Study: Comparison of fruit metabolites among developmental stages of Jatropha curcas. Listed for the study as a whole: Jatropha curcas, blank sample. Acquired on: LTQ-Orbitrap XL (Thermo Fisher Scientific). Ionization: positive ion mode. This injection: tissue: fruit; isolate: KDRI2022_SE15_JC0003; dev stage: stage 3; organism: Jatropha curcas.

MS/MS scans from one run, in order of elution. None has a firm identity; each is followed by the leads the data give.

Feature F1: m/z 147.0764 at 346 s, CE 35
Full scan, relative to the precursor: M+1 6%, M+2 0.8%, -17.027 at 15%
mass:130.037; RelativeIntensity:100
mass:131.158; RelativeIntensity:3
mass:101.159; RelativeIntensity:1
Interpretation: Ion formula probably C5H11N2O3+.

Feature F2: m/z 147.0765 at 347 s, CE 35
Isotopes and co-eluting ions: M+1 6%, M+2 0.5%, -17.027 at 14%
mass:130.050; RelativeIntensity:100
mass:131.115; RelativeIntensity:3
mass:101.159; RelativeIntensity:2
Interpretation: Composition C5H11N2O3+; not identified further. This scan alone may not settle the call. (p = 0.98).
Peak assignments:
- 130.050: C5H8NO3+ (loss of NH3)

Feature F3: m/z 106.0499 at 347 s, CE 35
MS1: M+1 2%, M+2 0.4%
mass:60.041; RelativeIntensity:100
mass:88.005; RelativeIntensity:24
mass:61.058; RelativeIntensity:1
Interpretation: Ion formula probably C3H8NO3+.

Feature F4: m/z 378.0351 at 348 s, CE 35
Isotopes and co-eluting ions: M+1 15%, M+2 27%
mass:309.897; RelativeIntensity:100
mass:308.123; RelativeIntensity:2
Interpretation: Reads as inorganic or metal-containing ion. This scan alone may not settle the call. (p = 0.78)

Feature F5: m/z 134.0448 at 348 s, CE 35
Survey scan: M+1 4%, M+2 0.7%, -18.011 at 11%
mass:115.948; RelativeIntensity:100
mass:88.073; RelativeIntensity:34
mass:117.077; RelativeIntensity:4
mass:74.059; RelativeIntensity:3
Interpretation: Ion formula probably C4H8NO4+. This scan alone may not settle the call. Much of the strong signal is not assigned to this ion.

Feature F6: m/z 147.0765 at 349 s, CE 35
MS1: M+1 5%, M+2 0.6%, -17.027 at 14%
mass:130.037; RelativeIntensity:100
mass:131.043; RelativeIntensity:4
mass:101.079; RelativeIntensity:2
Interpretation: Ion formula probably C5H11N2O3+.

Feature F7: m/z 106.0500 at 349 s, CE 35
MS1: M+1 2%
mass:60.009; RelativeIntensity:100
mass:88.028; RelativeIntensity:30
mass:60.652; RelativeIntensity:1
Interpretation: Ion formula probably C3H8NO3+. This scan alone may not settle the call. (p = 0.88).
Peak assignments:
- 60.009: CH2NO2+ (loss of C2H6O)
Ranked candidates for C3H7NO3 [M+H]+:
- SERINE, NC(CO)C(=O)O 21%
- other 79%

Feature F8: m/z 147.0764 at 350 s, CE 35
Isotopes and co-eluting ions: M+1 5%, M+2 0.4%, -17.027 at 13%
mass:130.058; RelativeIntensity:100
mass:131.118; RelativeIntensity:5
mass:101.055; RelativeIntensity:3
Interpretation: Ion formula probably C5H11N2O3+. This scan alone may not settle the call. Much of the strong signal is not assigned to this ion.

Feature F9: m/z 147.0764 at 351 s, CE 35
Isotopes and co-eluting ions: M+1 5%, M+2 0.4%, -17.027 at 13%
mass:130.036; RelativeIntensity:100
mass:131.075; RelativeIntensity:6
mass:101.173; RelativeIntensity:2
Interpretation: Ion formula probably C5H11N2O3+. This scan alone may not settle the call. Much of the strong signal is not assigned to this ion.

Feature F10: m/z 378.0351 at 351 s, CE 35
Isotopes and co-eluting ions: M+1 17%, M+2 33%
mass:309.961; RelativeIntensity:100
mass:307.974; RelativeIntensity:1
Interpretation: Reads as inorganic or metal-containing ion. This scan alone may not settle the call. (p = 0.78)

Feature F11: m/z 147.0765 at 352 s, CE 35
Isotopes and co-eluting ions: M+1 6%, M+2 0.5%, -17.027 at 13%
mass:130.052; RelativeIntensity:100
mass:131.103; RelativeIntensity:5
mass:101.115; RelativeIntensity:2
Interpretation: Ion formula probably C5H11N2O3+.

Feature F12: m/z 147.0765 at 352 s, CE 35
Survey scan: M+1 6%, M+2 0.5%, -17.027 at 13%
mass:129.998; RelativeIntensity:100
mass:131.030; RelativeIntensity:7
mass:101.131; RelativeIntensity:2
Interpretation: Ion formula probably C5H11N2O3+. This scan alone may not settle the call. Much of the strong signal is not assigned to this ion.

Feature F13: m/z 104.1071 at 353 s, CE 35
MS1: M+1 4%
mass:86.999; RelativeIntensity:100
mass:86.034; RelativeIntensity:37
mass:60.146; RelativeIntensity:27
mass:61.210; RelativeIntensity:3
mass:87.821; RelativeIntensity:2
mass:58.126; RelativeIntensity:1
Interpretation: Ion formula probably C5H14NO+. This scan alone may not settle the call. Much of the strong signal is not assigned to this ion.

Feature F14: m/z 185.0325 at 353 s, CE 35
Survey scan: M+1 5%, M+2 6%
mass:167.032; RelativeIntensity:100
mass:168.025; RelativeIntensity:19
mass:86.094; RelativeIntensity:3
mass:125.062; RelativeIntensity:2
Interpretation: Ion formula probably C5H10KN2O3+. Another ion of the same compound would help confirm this. Much of the strong signal is not assigned to this ion.

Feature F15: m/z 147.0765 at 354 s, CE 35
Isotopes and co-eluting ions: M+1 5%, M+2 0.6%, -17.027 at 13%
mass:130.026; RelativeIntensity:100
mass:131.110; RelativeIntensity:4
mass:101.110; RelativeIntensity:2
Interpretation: Ion formula probably C5H11N2O3+. This scan alone may not settle the call. Much of the strong signal is not assigned to this ion.

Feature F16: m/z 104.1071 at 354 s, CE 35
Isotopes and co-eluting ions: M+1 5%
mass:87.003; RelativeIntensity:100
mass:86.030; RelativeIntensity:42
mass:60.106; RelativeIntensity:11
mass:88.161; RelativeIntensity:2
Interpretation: Ion formula probably C5H14NO+. This scan alone may not settle the call. Much of the strong signal is not assigned to this ion.

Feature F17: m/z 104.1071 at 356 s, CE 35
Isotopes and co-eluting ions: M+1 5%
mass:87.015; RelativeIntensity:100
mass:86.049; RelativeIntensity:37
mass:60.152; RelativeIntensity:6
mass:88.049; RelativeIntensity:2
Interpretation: Ion formula probably C5H14NO+. This scan alone may not settle the call. Much of the strong signal is not assigned to this ion.

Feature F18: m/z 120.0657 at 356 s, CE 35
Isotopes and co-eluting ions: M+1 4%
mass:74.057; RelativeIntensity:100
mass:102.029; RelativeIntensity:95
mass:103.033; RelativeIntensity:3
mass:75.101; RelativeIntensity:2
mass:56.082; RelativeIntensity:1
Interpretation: Ion formula probably C4H10NO3+. This scan alone may not settle the call.

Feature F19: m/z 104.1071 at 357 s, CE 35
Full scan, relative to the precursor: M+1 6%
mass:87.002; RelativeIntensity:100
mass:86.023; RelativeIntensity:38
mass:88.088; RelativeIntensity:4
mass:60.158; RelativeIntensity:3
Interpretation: Ion formula probably C5H14NO+. This scan alone may not settle the call. Much of the strong signal is not assigned to this ion.

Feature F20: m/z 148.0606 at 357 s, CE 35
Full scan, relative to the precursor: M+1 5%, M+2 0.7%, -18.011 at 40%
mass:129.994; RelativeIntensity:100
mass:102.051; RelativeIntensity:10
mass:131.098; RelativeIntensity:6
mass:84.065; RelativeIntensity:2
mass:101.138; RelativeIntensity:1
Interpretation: Composition C5H10NO4+; not identified further. This scan alone may not settle the call. Much of the strong signal is not assigned to this ion.

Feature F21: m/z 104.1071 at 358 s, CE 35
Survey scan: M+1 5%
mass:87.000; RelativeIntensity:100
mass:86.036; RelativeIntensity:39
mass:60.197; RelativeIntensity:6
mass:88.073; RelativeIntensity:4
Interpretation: Ion formula probably C5H14NO+. This scan alone may not settle the call. Much of the strong signal is not assigned to this ion.

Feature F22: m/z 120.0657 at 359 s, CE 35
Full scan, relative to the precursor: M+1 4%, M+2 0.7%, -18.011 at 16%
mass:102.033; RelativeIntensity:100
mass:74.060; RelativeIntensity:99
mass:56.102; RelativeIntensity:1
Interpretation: C4H10NO3+; most likely C4H9NO3 as [M+H]+. No structure assigned. Likely class: Carboxylic acids and derivatives. (p = 0.72).
Peak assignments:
- 74.060: C3H8NO+ (loss of CH2O2)
Ranked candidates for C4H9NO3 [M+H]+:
- threonine, CC(O)C(N)C(=O)O 46%
- Homoserine, NC(CCO)C(=O)O 6%
- O-methylserine, COCC(N)C(=O)O 3%
- other 45%

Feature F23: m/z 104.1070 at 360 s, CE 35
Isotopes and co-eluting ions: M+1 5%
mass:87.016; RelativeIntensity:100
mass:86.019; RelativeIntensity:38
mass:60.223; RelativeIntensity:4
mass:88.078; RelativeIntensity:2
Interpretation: Ion formula probably C5H14NO+. This scan alone may not settle the call. Much of the strong signal is not assigned to this ion.

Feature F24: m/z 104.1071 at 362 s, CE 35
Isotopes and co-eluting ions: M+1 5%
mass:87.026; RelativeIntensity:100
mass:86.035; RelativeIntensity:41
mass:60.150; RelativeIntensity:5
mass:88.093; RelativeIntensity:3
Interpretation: Composition C5H14NO+; not identified further. This scan alone may not settle the call. Much of the strong signal is not assigned to this ion.

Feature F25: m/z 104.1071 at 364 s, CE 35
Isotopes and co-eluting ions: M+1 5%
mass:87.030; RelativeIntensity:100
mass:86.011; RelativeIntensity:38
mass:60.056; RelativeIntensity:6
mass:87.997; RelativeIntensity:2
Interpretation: Composition C5H14NO+; not identified further. This scan alone may not settle the call. Much of the strong signal is not assigned to this ion.

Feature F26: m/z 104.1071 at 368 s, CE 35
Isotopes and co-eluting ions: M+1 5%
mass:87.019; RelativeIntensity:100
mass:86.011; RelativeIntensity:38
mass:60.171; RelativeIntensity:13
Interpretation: Ion formula probably C5H14NO+. This scan alone may not settle the call. Much of the strong signal is not assigned to this ion.

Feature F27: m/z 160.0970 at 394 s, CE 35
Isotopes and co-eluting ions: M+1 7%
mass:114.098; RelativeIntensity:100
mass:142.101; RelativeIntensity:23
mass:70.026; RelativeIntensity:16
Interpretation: Ion formula probably C7H14NO3+. This scan alone may not settle the call. Much of the strong signal is not assigned to this ion.

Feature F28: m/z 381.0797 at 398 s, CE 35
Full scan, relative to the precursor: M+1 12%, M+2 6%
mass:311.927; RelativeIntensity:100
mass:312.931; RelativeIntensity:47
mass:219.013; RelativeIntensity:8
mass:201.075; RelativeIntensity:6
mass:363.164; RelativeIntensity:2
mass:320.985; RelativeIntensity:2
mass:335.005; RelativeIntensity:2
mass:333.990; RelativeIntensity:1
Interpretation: Reads as inorganic or metal-containing ion. (p = 0.65)

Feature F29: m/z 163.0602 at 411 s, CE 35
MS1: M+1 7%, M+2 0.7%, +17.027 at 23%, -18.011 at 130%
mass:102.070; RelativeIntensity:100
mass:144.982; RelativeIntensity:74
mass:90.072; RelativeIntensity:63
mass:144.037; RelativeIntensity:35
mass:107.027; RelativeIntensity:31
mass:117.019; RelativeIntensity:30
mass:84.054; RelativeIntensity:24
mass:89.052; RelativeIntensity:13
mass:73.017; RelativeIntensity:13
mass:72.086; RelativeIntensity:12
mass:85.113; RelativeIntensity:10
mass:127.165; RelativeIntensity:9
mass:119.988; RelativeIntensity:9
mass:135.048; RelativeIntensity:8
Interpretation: Ion formula probably C6H11O5+. This scan alone may not settle the call. Much of the strong signal is not assigned to this ion.
